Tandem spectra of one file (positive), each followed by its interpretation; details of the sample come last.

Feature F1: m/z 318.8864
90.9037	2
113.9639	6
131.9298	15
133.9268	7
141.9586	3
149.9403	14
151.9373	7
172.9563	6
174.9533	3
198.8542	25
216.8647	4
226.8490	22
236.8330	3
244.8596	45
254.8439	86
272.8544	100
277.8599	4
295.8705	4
Likely inorganic or metal-containing ion. (p = 0.80). Retention 35 s.

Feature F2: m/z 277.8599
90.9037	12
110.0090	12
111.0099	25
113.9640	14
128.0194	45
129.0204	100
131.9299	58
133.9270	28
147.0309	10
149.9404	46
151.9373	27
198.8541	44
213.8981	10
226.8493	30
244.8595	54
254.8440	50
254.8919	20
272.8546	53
Likely inorganic or metal-containing ion. (p = 0.80). Retention 35 s.

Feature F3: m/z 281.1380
82.9454	60
105.0703	38	C8H9+
119.0856	47	C9H11+
133.1012	54
147.1168	43	C11H15+
157.1011	42
161.0960	57
175.1117	65
189.1272	49	C13H17O+
199.1116	38	C14H15O+
203.1062	50	C13H15O2+
217.1222	93	C14H17O2+
221.1165	49
235.1323	78	C14H19O3+
245.1167	68	C15H17O3+
263.1270	100
263.1638	36
281.1396	90	C15H21O5+ (precursor)
Likely formula C15H20O5 ([M+H]+, ion C15H21O5+). (p = 0.91). Retention 30 s.

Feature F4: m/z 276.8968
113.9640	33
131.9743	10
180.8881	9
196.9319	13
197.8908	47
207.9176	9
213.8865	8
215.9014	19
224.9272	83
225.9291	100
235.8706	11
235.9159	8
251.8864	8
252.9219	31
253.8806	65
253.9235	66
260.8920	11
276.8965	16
Likely inorganic or metal-containing ion. (p = 0.65). Retention 33 s.

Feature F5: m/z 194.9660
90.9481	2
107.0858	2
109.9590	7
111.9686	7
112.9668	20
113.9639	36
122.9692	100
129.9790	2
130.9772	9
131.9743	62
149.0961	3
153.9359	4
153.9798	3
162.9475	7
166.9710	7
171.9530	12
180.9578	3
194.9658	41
Likely inorganic or metal-containing ion. (p = 0.65). Retention 34 s.

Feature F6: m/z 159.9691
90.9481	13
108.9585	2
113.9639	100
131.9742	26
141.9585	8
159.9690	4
Likely inorganic or metal-containing ion. (p = 0.80). Retention 36 s.

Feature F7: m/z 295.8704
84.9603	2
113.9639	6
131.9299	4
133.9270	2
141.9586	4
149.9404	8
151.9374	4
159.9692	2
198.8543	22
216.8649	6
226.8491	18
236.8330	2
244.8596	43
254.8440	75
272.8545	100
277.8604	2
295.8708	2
Likely inorganic or metal-containing ion. (p = 0.80). Retention 35 s.

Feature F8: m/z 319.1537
105.0704	25	C8H9+
161.0963	25
171.1170	30	C13H15+
198.8546	29
213.1272	34	C15H17O+
227.1427	28	C16H19O+
241.1215	34
244.8597	48
254.8441	55
255.1380	42	C17H19O2+
259.1334	39	C16H19O3+
272.8542	68
273.1488	50	C17H21O3+
273.1826	38
283.1331	25	C18H19O3+
301.1434	66	C18H21O4+
301.1799	52
319.1544	100	C18H23O5+ (precursor)
Ion formula probably C18H23O5+. (p = 0.84). Retention 31 s.

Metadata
Source given for the study: environmental samples
MS platform: Q Exactive
Preparation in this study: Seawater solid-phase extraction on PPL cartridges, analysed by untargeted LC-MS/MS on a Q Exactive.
Material: coastal sea water DOM
Extract: PPL solid-phase extraction
Project: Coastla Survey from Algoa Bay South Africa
